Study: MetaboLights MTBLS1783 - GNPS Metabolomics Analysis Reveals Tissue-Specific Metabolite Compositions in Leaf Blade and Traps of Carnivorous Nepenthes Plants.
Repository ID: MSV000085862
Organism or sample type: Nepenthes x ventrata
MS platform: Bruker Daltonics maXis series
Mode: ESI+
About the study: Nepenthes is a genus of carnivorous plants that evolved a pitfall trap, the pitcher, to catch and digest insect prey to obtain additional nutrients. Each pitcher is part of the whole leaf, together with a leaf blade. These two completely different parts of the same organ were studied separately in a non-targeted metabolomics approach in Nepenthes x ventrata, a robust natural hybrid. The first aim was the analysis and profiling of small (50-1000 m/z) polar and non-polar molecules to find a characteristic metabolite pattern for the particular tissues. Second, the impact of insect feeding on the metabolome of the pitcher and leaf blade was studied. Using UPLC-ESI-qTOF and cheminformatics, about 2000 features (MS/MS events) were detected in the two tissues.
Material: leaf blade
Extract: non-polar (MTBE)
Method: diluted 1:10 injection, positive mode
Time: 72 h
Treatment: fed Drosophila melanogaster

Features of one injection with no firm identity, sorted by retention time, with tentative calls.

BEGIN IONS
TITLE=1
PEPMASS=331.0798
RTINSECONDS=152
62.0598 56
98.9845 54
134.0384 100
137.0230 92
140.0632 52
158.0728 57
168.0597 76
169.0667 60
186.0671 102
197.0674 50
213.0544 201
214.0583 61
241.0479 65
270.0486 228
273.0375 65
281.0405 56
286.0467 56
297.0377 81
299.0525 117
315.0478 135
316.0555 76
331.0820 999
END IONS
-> Composition C17H15O7+; not identified further.

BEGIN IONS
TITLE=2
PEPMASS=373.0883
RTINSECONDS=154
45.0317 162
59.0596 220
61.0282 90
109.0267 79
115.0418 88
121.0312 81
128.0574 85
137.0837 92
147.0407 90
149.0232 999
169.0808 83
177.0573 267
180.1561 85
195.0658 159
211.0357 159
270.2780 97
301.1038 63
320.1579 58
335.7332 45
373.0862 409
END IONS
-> Ion formula probably C17H18NaO8+. A better scan would help confirm this. Confidence 0.78.
Fragment ions: 373.0862 C17H18NaO8+ (precursor) | 301.1038 C15H18NaO5+ (loss of C2O3) | 211.0357 C11H8NaO3+ (loss of C6H10O5) | 195.0658 C10H11O4+ (loss of C7H7NaO4) | 149.0232 C8H5O3+ | 147.0407 C7H8NaO2+ | 109.0267 C4H6NaO2+ | 61.0282 C2H5O2+

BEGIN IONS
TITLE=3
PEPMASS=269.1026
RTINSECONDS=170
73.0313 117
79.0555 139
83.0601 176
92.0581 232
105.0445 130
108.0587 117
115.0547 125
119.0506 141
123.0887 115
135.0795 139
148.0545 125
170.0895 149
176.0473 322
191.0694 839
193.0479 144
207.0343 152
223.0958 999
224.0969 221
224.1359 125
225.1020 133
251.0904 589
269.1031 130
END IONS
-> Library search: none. No confident formula. Small ions: 115.0547 C9H7+, 105.0445 C6H5N2+, 83.0601 C4H7N2+.

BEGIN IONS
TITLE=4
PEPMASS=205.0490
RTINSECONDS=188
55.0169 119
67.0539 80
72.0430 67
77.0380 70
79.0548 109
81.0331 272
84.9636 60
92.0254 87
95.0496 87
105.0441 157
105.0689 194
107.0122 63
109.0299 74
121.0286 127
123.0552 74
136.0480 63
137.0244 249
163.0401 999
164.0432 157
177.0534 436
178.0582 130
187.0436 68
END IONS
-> Composition C11H9O4+; not identified further. A better scan would help confirm this.

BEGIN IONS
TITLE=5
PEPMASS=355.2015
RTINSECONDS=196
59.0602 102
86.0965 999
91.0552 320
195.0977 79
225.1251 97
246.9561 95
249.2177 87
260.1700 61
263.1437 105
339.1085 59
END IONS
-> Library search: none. No confident formula. Small ions: 86.0965 C5H12N+, 59.0602 C2H7N2+.

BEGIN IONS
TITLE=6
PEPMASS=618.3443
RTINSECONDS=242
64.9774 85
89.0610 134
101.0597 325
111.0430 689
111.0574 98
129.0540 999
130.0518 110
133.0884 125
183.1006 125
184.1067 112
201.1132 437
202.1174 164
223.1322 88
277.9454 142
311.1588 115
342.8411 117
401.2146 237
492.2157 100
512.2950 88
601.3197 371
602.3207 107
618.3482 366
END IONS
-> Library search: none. No confident formula. Precursor loses NH3 to 601.3197. Small ions: 101.0597 C5H9O2+.

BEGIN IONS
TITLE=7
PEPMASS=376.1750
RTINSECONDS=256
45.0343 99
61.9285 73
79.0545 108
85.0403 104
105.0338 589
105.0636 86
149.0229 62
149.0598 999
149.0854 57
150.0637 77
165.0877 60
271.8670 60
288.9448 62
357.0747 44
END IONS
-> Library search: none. Tentative formulas, best first: C20H26NO6+ (47% of fragment height). Under C20H26NO6+: fragment formulas: 149.0598 C9H9O2+, 149.0229 C8H5O3+, 105.0338 C7H5O+, 79.0545 C6H7+, 45.0343 C2H5O+.

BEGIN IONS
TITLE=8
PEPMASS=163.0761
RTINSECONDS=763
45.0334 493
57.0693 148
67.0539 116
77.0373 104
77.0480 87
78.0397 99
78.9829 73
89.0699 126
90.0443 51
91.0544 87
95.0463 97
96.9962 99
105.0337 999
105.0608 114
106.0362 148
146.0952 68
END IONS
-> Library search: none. No confident formula. Small ions: 91.0544 C7H7+, 67.0539 C5H7+, 57.0693 C4H9+, 45.0334 C2H5O+.
